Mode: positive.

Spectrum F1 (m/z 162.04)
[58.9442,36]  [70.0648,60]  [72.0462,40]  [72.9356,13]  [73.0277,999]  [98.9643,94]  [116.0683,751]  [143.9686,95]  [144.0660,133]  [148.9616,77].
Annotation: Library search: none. No confident formula. Elutes at 658 s.

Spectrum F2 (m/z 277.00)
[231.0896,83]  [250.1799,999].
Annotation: Likely inorganic or metal-containing ion. This scan alone may not settle the call. Estimated probability 0.78. Elutes at 657 s.

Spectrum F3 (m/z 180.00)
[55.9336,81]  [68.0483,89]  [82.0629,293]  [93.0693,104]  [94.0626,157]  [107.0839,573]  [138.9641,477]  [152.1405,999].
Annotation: Likely inorganic or metal-containing ion. This scan alone may not settle the call. Estimated probability 0.78. Elutes at 658 s.

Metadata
Species: Mus musculus
Instrument: ABI Sciex 5600 TripleTOF
Study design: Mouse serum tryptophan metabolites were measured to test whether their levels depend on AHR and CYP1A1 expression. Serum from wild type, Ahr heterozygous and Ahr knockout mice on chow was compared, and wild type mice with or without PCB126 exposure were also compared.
Treatment: untreated control
Material: serum
Genotype: wild type
Run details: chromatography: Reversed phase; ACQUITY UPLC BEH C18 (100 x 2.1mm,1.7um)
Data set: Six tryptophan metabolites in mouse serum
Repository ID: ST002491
